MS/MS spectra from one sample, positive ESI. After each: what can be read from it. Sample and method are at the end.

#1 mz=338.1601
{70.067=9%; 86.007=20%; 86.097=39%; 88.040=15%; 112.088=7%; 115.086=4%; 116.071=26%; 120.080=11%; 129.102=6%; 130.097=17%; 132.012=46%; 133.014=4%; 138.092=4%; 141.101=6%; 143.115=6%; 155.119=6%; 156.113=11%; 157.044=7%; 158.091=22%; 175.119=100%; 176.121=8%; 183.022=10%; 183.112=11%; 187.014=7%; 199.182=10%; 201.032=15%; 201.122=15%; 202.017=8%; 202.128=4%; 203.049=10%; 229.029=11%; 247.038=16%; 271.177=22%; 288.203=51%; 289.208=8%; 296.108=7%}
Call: Ion formula probably C17H24NO6+. The call may need more than this one scan. Some main peaks are unassigned, so the spectrum may be mixed. It comes off at 228 s.

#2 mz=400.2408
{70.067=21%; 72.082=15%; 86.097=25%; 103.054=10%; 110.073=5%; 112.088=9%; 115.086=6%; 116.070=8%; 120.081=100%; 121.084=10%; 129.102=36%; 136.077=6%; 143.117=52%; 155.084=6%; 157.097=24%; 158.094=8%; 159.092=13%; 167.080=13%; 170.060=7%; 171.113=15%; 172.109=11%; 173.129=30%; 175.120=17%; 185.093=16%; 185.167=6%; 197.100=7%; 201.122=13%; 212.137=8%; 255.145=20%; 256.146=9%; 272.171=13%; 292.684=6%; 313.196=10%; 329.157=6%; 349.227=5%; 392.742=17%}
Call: Fragments with one fitting formula: 173.129 C8H17N2O2+, 171.113 C8H15N2O2+, 159.092 C10H11N2+, 136.077 C8H10NO+, 120.081 C8H10N+, 116.070 C5H10NO2+, 103.054 C8H7+, 86.097 C5H12N+. Commonly read as 120.081 (phenylalanine immonium), 86.097 (leucine or isoleucine immonium), though other structures fit. No confident formula. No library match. It comes off at 228 s.

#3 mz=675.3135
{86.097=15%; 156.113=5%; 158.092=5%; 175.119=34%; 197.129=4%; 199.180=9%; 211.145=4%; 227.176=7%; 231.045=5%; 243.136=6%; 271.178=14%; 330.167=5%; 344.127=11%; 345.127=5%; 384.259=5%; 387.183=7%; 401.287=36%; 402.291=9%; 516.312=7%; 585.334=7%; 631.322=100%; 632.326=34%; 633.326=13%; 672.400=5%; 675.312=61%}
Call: Precursor loses CO2 to 631.322. Fragments with one fitting formula: 158.092 C6H12N3O2+, 156.113 C7H14N3O+, 86.097 C5H12N+. Commonly read as 86.097 (leucine or isoleucine immonium), though other structures fit. No confident formula. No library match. It comes off at 229 s.

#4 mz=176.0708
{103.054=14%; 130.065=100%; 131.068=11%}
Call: Tentatively Indole-3-acetic acid, O=C(O)Cc1c[nH]c2ccccc12 (C10H9NO2, [M+H]+). Class: Indoles and derivatives. It comes off at 231 s.
Structure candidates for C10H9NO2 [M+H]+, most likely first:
  Indole-3-acetic acid, O=C(O)Cc1c[nH]c2ccccc12, p=0.58
  other, p=0.42
Fragment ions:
  103.054: C8H7+
  130.065: C9H8N+

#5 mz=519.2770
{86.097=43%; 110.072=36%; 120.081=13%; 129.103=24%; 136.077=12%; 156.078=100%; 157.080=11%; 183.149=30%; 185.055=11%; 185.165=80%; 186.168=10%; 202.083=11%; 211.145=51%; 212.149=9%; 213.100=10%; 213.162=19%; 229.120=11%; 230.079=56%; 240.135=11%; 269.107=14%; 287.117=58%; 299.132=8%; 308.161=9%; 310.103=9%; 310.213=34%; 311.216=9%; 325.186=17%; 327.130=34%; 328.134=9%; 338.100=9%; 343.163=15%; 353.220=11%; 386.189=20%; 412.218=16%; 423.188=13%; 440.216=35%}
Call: Fragments with one fitting formula: 129.103 C6H13N2O+, 120.081 C8H10N+, 86.097 C5H12N+. Commonly read as 86.097 (leucine or isoleucine immonium), though other structures fit. No confident formula. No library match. It comes off at 233 s.

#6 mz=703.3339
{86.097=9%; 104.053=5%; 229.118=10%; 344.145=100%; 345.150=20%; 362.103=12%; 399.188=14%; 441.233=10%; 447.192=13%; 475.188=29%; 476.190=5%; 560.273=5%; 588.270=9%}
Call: Likely formula C30H50N6O11S ([M+H]+, ion C30H51N6O11S+). It comes off at 236 s.
Fragment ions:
  86.097: C5H12N+
  104.053: C4H10NS+
  229.118: C10H17N2O4+
  560.273: C27H38N5O8+
  588.270: C25H42N5O9S+

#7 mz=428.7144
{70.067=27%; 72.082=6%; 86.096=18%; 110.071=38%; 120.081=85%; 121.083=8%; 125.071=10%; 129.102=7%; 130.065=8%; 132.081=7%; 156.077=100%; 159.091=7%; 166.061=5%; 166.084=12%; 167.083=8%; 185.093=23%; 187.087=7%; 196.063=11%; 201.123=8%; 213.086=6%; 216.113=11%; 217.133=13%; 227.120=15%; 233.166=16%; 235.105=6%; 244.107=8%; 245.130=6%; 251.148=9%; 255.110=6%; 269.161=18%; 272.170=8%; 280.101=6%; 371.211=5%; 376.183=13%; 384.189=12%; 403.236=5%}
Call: Fragments with one fitting formula: 156.077 C6H10N3O2+, 132.081 C9H10N+, 130.065 C9H8N+, 125.071 C6H9N2O+, 120.081 C8H10N+, 110.071 C5H8N3+, 86.096 C5H12N+. Commonly read as 120.081 (phenylalanine immonium), 110.071 (histidine immonium), 86.096 (leucine or isoleucine immonium), though other structures fit. No confident formula. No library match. It comes off at 236 s.

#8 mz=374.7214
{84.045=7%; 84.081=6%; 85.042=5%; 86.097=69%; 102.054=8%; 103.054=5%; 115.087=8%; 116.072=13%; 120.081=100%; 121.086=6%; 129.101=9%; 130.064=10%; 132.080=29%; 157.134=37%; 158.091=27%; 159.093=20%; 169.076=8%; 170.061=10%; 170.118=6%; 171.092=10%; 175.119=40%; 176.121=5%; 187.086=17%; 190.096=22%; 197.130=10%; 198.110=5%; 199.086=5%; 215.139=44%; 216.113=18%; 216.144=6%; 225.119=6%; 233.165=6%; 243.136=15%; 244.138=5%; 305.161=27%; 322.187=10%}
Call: Fragments with one fitting formula: 171.092 C11H11N2+, 170.118 C9H16NO2+, 157.134 C8H17N2O+, 132.080 C9H10N+, 120.081 C8H10N+, 115.087 C5H11N2O+, 103.054 C8H7+, 84.081 C5H10N+, 84.045 C4H6NO+. Commonly read as 120.081 (phenylalanine immonium), though other structures fit. No confident formula. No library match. It comes off at 238 s.

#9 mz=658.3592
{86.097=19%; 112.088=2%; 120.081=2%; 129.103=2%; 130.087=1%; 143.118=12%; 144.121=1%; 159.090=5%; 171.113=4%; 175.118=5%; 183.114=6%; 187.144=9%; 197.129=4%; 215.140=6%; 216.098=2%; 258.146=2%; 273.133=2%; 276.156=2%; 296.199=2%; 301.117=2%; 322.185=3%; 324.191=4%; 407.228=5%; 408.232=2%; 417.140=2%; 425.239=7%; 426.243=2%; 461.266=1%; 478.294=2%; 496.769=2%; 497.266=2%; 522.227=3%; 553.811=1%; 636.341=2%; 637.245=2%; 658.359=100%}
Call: Fragments with one fitting formula: 171.113 C8H15N2O2+, 143.118 C7H15N2O+, 130.087 C6H12NO2+, 129.103 C6H13N2O+, 120.081 C8H10N+, 86.097 C5H12N+. Commonly read as 86.097 (leucine or isoleucine immonium), though other structures fit. No confident formula. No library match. It comes off at 239 s.

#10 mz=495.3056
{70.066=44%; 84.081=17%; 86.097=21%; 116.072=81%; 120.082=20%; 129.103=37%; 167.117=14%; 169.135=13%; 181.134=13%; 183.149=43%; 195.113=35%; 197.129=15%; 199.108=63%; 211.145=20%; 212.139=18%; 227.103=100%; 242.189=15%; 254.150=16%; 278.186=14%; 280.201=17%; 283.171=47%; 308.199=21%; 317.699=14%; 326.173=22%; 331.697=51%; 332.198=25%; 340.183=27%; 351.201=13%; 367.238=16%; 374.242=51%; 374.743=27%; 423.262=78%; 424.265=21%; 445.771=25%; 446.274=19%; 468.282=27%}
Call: Fragments with one fitting formula: 129.103 C6H13N2O+, 86.097 C5H12N+, 84.081 C5H10N+. Commonly read as 86.097 (leucine or isoleucine immonium), 84.081 (lysine or pipecolate immonium), though other structures fit. No confident formula. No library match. It comes off at 241 s.

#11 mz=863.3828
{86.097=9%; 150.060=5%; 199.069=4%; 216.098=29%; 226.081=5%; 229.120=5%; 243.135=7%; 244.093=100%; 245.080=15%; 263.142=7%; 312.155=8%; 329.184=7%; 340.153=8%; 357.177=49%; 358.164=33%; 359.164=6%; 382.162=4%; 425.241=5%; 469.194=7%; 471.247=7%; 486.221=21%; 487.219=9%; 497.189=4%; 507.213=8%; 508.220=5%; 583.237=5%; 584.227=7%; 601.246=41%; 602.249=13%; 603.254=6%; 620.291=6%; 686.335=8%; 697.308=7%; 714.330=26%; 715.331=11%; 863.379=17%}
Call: Ion formula probably C35H59N8O15S+. It comes off at 243 s.
Fragment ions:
  86.097: C5H12N+
  216.098: C8H14N3O4+
  312.155: C14H22N3O5+
  329.184: C15H21N8O+
  584.227: C26H38N3O10S+
  863.379: C35H59N8O15S+ precursor

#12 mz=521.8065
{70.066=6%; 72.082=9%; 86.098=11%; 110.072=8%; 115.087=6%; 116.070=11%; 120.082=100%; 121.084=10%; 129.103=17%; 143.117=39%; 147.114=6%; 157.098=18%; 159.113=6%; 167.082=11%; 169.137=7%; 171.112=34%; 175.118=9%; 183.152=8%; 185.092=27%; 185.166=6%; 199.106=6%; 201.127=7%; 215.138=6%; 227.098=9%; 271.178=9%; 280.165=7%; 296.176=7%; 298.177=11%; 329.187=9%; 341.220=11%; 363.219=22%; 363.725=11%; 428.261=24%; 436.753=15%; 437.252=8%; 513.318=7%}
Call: Fragments with one fitting formula: 157.098 C7H13N2O2+, 129.103 C6H13N2O+, 116.070 C5H10NO2+, 115.087 C5H11N2O+, 72.082 C4H10N+. No confident formula. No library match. It comes off at 244 s.

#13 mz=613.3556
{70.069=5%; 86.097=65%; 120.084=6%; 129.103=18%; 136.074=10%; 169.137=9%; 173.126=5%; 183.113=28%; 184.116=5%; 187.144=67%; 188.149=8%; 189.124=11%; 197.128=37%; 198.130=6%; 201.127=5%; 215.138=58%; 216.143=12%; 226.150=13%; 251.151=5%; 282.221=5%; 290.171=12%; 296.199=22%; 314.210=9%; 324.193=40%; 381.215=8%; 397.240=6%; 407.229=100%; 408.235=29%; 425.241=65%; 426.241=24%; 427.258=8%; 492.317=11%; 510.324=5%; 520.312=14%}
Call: Likely formula C28H48N6O9 ([M+H]+, ion C28H49N6O9+). It comes off at 249 s.
Fragment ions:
  86.097: C5H12N+
  129.103: C6H13N2O+
  183.113: C9H15N2O2+
  187.144: C9H19N2O2+
  189.124: C8H17N2O3+
  197.128: C10H17N2O2+
  251.151: C12H19N4O2+
  282.221: C20H28N+
  290.171: C12H24N3O5+
  324.193: C16H26N3O4+
  397.240: C14H33N6O7+
  425.241: C20H33N4O6+
  427.258: C25H35N2O4+
  520.312: C26H42N5O6+

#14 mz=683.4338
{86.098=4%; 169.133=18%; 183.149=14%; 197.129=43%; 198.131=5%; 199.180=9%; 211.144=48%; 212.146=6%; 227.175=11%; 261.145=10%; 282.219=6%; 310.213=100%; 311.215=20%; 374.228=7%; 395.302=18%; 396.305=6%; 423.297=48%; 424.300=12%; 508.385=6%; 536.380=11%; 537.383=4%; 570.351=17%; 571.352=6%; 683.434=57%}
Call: Likely formula C33H58N6O9 ([M+H]+, ion C33H59N6O9+). Class: Polypeptides. It comes off at 251 s.
Fragment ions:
  169.133: C9H17N2O+
  183.149: C10H19N2O+
  197.129: C10H17N2O2+
  211.144: C11H19N2O2+
  261.145: C11H21N2O5+
  282.219: C15H28N3O2+
  310.213: C16H28N3O3+
  570.351: C27H48N5O8+
  683.434: C33H59N6O9+ precursor

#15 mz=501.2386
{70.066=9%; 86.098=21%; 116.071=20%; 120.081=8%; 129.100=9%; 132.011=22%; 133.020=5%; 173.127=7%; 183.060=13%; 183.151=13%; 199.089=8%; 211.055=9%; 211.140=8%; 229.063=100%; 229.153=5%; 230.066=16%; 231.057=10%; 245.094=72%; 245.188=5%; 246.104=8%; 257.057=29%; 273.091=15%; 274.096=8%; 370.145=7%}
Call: Fragments with one fitting formula: 120.081 C8H10N+, 116.071 C5H10NO2+. No confident formula. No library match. It comes off at 256 s.

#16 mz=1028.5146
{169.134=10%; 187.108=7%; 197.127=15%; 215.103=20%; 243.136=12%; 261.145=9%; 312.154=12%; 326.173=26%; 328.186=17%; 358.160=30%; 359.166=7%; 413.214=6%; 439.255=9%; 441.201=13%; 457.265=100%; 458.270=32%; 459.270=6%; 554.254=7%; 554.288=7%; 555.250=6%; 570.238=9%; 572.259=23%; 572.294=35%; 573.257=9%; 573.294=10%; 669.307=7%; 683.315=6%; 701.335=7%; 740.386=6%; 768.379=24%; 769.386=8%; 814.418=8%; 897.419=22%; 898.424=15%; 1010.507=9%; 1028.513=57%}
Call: Ion formula probably C45H74N9O18+. It comes off at 258 s.
Fragment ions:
  169.134: C9H17N2O+
  187.108: C8H15N2O3+
  197.127: C8H15N5O+•
  215.103: C9H15N2O4+
  243.136: C12H15N6+
  312.154: C10H18N9O3+
  328.186: C15H26N3O5+
  573.294: C29H41N4O8+
  897.419: C39H61N8O16+
  898.424: C43H60N7O14+
  1010.507: C45H72N9O17+
  1028.513: C45H74N9O18+ precursor

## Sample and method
Source given for the study: food metagenome
MS platform: maXis
Method: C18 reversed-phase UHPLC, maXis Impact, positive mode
Extract: ethanol
Material: beef
Data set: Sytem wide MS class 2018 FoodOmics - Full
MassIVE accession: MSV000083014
